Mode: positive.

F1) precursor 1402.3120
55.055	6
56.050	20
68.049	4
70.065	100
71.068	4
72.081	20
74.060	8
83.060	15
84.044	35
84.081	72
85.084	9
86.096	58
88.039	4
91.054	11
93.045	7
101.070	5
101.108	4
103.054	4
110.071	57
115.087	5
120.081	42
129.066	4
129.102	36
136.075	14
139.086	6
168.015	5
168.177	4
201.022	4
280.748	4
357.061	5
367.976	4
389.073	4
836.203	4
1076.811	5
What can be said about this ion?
Low-mass fragments fit 139.086 C7H11N2O+, 136.075 C8H10NO+, 129.102 C6H13N2O+, 120.081 C8H10N+, 110.071 C5H8N3+, 93.045 C5H5N2+, 91.054 C7H7+, 86.096 C5H12N+, 84.081 C5H10N+, 84.044 C4H6NO+, 83.060 C4H7N2+, 74.060 C3H8NO+, 72.081 C4H10N+, 70.065 C4H8N+, 56.050 C3H6N+, 55.055 C4H7+. RT = 5.0 min

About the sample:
Organism or sample type: Mus musculus
Mass spectrometer: Q Exactive
Extract: 70% methanol
Material: kidney
Genotype: wild type
Dataset: BAAT knockout mouse metabolome
Tags: Mouse, bile acid, BAAT
